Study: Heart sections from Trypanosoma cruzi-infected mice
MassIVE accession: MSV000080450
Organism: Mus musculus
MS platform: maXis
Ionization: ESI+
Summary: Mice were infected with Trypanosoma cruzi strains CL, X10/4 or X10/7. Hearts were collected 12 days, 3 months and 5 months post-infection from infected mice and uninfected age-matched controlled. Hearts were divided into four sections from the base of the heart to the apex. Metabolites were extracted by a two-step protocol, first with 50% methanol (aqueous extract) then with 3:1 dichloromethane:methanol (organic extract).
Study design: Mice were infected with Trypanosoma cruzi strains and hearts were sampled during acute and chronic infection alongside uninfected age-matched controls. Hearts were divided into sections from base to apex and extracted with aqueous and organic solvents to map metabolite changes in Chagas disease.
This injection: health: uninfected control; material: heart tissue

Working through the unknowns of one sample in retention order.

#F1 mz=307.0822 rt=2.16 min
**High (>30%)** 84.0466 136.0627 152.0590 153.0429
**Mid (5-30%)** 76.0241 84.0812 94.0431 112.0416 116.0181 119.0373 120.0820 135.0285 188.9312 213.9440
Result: By mass alone: 112.0416 C5H6NO2+, 84.0812 C5H10N+, 84.0466 C4H6NO+. No confident formula. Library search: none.

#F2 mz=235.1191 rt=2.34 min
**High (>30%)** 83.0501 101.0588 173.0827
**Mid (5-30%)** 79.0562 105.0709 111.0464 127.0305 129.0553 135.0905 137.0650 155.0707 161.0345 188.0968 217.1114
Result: Tentatively Piroximone, CCc1[nH]c(=O)[nH]c1C(=O)c1ccncc1 (C11H11N3O2, [M+NH4]+). Likely class: Organooxygen compounds. (p = 0.56).
Assigned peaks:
  79.0562 C6H7+
  83.0501 C5H7O+
  105.0709 C8H9+
  111.0464 C6H7O2+
  173.0827 C9H9N4+ (C2H6O2 lost)
  217.1114 C11H13N4O+ (H2O lost)
Chance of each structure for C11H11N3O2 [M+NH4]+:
  Piroximone, CCc1[nH]c(=O)[nH]c1C(=O)c1ccncc1 (56%)
  not listed (44%)

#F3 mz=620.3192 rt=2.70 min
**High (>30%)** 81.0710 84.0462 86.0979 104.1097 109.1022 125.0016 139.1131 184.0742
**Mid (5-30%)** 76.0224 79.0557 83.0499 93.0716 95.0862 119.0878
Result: Best ion formula, uncertain: C27H52NNaO11P+. This ion alone may not settle the call. (p = 0.83).
Assigned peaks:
  79.0557 C6H7+
  81.0710 C6H9+
  83.0499 C5H7O+
  84.0462 C4H6NO+
  86.0979 C5H12N+
  93.0716 C7H9+
  95.0862 C7H11+
  104.1097 C5H14NO+
  109.1022 C8H13+
  119.0878 C9H11+
  139.1131 C9H15O+
